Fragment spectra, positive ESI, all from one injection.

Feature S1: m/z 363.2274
strong (>30%): 59.0498 [C3H7O+] 74.0970 [C4H12N+] 81.0703 [C6H9+] 93.0703 [C7H9+] 95.0859 [C7H11+] 105.0700 [C8H9+] 107.0858 [C8H11+] 109.1014 [C8H13+] 119.0856 [C9H11+] 121.1013 133.1009 135.1167 145.1013 191.1789 [C14H23+ (C6H8N2O4 lost)]
medium (5-30%): 94.0291 [C5H4NO+] 123.1167 159.1162 173.1322
Interpretation: Tentative composition C20H31N2O4+. tR 7.2 min.

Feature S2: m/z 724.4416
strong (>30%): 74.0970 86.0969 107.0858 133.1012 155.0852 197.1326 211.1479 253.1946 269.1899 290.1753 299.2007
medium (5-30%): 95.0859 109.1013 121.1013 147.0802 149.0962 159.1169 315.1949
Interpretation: Low-mass fragments fit 109.1013 C8H13+, 107.0858 C8H11+, 95.0859 C7H11+, 86.0969 C5H12N+, 74.0970 C4H12N+. No confident formula. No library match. tR 7.2 min.

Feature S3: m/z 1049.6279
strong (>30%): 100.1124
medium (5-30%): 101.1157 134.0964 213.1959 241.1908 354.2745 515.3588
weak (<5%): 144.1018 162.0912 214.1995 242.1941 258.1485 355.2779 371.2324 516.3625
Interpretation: Low-mass fragments fit 134.0964 C9H12N+, 100.1124 C6H14N+. No confident formula. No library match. tR 7.2 min.

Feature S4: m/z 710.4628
strong (>30%): 74.0970 [C4H12N+] 95.0859 [C7H11+] 107.0858 [C8H11+] 109.1014 [C8H13+] 121.1014 131.0856 133.1013 145.1012 147.0804 159.1167 171.1169 197.1327 [C15H17+] 211.1479 [C16H19+] 253.1948 [C19H25+] 269.1896 [C19H25O+] 299.1998 300.1971 [C19H26NO2+] 392.2431 [C22H34NO5+]
Interpretation: Tentative composition C42H64NO8+. This ion alone may not settle the call. tR 7.3 min.

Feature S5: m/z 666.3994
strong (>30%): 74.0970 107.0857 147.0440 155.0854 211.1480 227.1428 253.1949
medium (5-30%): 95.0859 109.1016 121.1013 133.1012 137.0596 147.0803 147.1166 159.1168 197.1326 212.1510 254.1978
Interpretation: Formula candidates: C39H56NO8+ (92% of fragment height). Under C39H56NO8+: main product ions: 253.1949 C19H25+, 227.1428 C16H19O+, 211.1480 C16H19+, 197.1326 C15H17+, 155.0854 C12H11+, 147.0440 C9H7O2+, 137.0596 C8H9O2+, 109.1016 C8H13+, 107.0857 C8H11+, 95.0859 C7H11+, 74.0970 C4H12N+. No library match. tR 7.3 min.

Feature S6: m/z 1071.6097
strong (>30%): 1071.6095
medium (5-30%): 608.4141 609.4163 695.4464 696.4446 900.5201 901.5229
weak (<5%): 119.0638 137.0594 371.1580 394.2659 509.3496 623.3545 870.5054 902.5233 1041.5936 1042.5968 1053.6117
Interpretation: No confident formula. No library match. tR 7.3 min.

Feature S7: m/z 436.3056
strong (>30%): 74.0970 [C4H12N+]
medium (5-30%): 57.0705 [C4H9+] 95.0859 [C7H11+]
weak (<5%): 75.1003 81.0704 [C6H9+] 93.0702 105.0702 107.0858 [C8H11+] 109.1015 119.0856 121.1015 123.1168 133.1013 135.1167 145.1012 147.1168 159.1169 397.1276
Interpretation: Tentative composition C25H42NO5+. tR 7.3 min.

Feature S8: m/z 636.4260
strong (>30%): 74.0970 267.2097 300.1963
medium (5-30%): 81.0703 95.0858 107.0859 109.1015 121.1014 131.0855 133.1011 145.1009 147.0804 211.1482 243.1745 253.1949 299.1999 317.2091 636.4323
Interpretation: Low-mass fragments fit 109.1015 C8H13+, 107.0859 C8H11+, 95.0858 C7H11+, 81.0703 C6H9+, 74.0970 C4H12N+. No confident formula. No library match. tR 7.3 min.

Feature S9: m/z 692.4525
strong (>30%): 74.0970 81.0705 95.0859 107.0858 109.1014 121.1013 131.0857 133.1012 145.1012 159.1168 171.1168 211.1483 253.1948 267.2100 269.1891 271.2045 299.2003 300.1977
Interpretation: Low-mass fragments fit 109.1014 C8H13+, 107.0858 C8H11+, 95.0859 C7H11+, 74.0970 C4H12N+. No confident formula. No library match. tR 7.3 min.

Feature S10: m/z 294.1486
strong (>30%): 81.0705 [C6H9+] 93.0703 [C7H9+] 95.0859 [C7H11+ (C12H9NO2 lost)] 107.0859 [C8H11+ (C11H9NO2 lost)] 121.1015 145.1011 195.1169 [C15H15+ (C4H5NO2 lost)] 200.0705 [C12H10NO2+ (C7H10 lost)] 209.1328 [C16H17+ (C3H3NO2 lost)] 251.1792 294.1490 [precursor]
medium (5-30%): 67.0547 [C5H7+] 69.0705 [C5H9+] 109.1014 [C8H13+ (C11H7NO2 lost)] 131.0855 149.0963 157.1011 236.1562 [C18H20+•]
Interpretation: Tentative composition C19H20NO2+. tR 7.4 min.

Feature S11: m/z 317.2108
strong (>30%): 81.0704 [C6H9+] 95.0859 [C7H11+] 107.0858 [C8H11+] 109.1014 [C8H13+] 121.1013 123.1169 149.0960 271.2049 289.2155 301.2152 317.2104 [precursor]
medium (5-30%): 93.0702 [C7H9+] 145.1011 147.1167 159.1166 173.1323 179.1064 [C11H15O2+ (C9H14O lost)] 253.1943
Interpretation: Composition C20H29O3+; not identified further. tR 7.4 min.

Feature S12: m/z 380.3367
strong (>30%): 74.0970
medium (5-30%): 57.0706 [C4H9+] 81.0704 [C6H9+] 88.0762 93.0701 [C7H9+] 95.0495 [C6H7O+] 95.0860 [C7H11+] 107.0858 [C8H11+] 109.1015 [C8H13+] 118.0865 121.1013 149.0960 181.1218 [C11H17O2+ (C9H29NO3 lost)] 191.1792 [C14H23+ (C6H23NO5 lost)]
weak (<5%): 105.0701 [C8H9+] 119.0855 [C9H11+] 133.1010 157.1010
Interpretation: Tentative composition C20H46NO5+. This spectrum alone may not be enough to confirm it. tR 7.4 min.

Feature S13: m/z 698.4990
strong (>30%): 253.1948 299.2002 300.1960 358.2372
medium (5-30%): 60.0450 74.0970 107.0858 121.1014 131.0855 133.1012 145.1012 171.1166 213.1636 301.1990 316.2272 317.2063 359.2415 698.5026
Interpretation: Formula candidates: C42H68NO7+ (83% of fragment height). If right, neutral C42H67NO7, [M+H]+. Under C42H68NO7+: assigned ions: 358.2372 C22H32NO3+, 316.2272 C20H30NO2+, 300.1960 C19H26NO2+, 299.2002 C20H27O2+, 253.1948 C19H25+, 213.1636 C16H21+, 107.0858 C8H11+, 74.0970 C4H12N+, 60.0450 C2H6NO+. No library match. tR 7.4 min.

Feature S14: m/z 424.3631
strong (>30%): 74.0970
medium (5-30%): 57.0706 [C4H9+] 69.0704 [C5H9+] 81.0704 [C6H9+] 93.0704 [C7H9+] 95.0860 [C7H11+] 105.0702 [C8H9+] 107.0859 [C8H11+] 109.1015 [C8H13+] 119.0859 [C9H11+] 121.1013 133.1012 135.1168 145.1013 147.1168 159.1168 161.1326 [C12H17+] 175.1482 [C13H19+]
Interpretation: Tentative composition C22H50NO6+. This spectrum alone may not be enough to confirm it. tR 7.4 min.

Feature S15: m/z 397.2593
strong (>30%): 106.0654 [C7H8N+]
medium (5-30%): 74.0970 [C4H12N+] 107.0688 119.0857 [C9H11+] 185.0960 [C13H13O+]
weak (<5%): 57.0706 [C4H9+] 81.0703 [C6H9+] 93.0704 95.0859 [C7H11+] 107.0857 109.1013 121.1013 132.0443 133.1011 147.0805 147.1168 199.1221 205.1340
Interpretation: Likely formula C23H32N4O2 ([M+H]+, ion C23H33N4O2+). tR 7.4 min.
Structure candidates for C23H32N4O2 [M+H]+, most likely first: CCCCNC(=O)Nc1ccc(Cc2ccc(NC(=O)NCCCC)cc2)cc1 (44%) | CC(C)CNC(=O)Nc1ccc(Cc2ccc(NC(=O)NCC(C)C)cc2)cc1 (9%) | something else (47%)

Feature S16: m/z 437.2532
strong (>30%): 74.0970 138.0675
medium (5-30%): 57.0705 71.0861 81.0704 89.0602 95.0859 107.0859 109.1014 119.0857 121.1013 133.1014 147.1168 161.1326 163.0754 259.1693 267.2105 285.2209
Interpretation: Low-mass fragments fit 161.1326 C12H17+, 119.0857 C9H11+, 109.1014 C8H13+, 107.0859 C8H11+, 95.0859 C7H11+, 89.0602 C4H9O2+, 81.0704 C6H9+. No confident formula. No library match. tR 7.4 min.

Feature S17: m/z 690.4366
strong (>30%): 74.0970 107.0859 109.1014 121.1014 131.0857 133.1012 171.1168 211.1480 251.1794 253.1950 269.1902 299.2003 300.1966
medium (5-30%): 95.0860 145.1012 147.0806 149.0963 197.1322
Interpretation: Low-mass fragments fit 109.1014 C8H13+, 107.0859 C8H11+, 95.0860 C7H11+. Formula candidates: C42H60NO7+ (94% of fragment height). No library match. tR 7.4 min.

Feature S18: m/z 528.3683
strong (>30%): 74.0970 93.0704 [C7H9+] 95.0860 [C7H11+] 107.0859 [C8H11+] 109.1015 [C8H13+] 133.1013 135.1169 155.0854 [C12H11+] 211.1481 [C16H19+] 253.1950 [C19H25+] 299.2003 [C20H27O2+]
medium (5-30%): 81.0704 [C6H9+] 119.0857 [C9H11+] 121.1014 145.1015 159.1167 197.1322 [C15H17+] 254.1982
Interpretation: Tentative composition C32H50NO5+. tR 7.4 min.

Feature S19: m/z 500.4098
strong (>30%): 57.0706 [C4H9+] 71.0861 [C5H11+] 89.0602 133.0862
medium (5-30%): 69.0705 [C5H9+] 74.0970 [C4H12N+] 81.0704 [C6H9+] 93.0703 [C7H9+] 95.0859 [C7H11+] 107.0858 [C8H11+] 109.1014 [C8H13+] 119.0857 [C9H11+] 121.1013 133.1013 135.1167 159.1168 482.3991 [C32H52NO2+ (H2O lost)] 483.4035
Interpretation: Tentative composition C32H54NO3+. tR 7.5 min.

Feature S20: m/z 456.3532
strong (>30%): 74.0970 89.0602 [C4H9O2+] 95.0860 [C7H11+] 185.0961 [C13H13O+] 186.0996
medium (5-30%): 57.0706 [C4H9+] 69.0705 [C5H9+] 81.0705 [C6H9+] 93.0703 [C7H9+] 107.0859 [C8H11+] 109.1016 [C8H13+] 119.0858 [C9H11+] 121.1014 123.1168 133.1014 135.1168 151.0390 [C8H7O3+] 159.1169
Interpretation: Composition C22H50NO8+; not identified further. A better scan would help confirm this. tR 7.5 min.

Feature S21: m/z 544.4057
strong (>30%): 74.0970
medium (5-30%): 57.0706 [C4H9+] 69.0341 [C4H5O+] 71.0861 [C5H11+] 89.0602 [C4H9O2+] 133.0863
weak (<5%): 69.0706 75.1003 81.0705 93.0703 95.0860 [C7H11+] 107.0859 [C8H11+] 109.1015 119.0856 121.1014 133.1012 135.1169 185.0959 [C13H13O+]
Interpretation: Tentative composition C26H58NO10+. tR 7.5 min.

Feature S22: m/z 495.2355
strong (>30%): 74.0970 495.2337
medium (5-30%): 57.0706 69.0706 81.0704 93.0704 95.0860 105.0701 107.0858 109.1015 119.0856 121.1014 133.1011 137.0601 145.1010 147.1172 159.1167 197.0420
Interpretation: Low-mass fragments fit 137.0601 C8H9O2+, 119.0856 C9H11+, 109.1015 C8H13+, 107.0858 C8H11+, 105.0701 C8H9+, 95.0860 C7H11+, 93.0704 C7H9+, 81.0704 C6H9+. No confident formula. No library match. tR 7.5 min.

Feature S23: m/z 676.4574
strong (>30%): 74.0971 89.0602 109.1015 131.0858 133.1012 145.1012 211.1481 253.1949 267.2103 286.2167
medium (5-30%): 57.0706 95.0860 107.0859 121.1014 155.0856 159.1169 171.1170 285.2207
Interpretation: Low-mass fragments fit 155.0856 C12H11+, 109.1015 C8H13+, 107.0859 C8H11+, 95.0860 C7H11+, 89.0602 C4H9O2+. No confident formula. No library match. tR 7.5 min.

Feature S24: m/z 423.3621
strong (>30%): 74.0971
medium (5-30%): 57.0707 [C4H9+] 69.0706 [C5H9+] 81.0705 [C6H9+] 93.0703 [C7H9+] 95.0860 [C7H11+] 105.0702 [C8H9+] 107.0859 [C8H11+] 109.1016 [C8H13+] 119.0858 [C9H11+] 121.1014 123.1171 133.1013 135.1169 145.1016 147.1168 159.1170 173.1330
Interpretation: Tentative composition C30H47O+. tR 7.5 min.

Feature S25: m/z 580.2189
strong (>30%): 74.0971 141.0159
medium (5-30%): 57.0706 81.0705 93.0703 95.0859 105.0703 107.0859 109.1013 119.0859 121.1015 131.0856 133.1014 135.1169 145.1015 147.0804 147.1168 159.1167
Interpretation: Low-mass fragments fit 119.0859 C9H11+, 109.1013 C8H13+, 107.0859 C8H11+, 105.0703 C8H9+, 95.0859 C7H11+, 93.0703 C7H9+, 81.0705 C6H9+. No confident formula. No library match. tR 7.6 min.

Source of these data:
Source given for the study: environmental samples
Mass spectrometer: Q Exactive HF
Preparation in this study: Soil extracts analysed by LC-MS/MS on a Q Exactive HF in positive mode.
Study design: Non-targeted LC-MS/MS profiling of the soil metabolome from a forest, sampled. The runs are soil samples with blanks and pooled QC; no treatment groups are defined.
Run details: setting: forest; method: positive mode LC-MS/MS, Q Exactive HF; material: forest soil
Title: Tuebingen Forest Soil Meta-Metabolome
Accession: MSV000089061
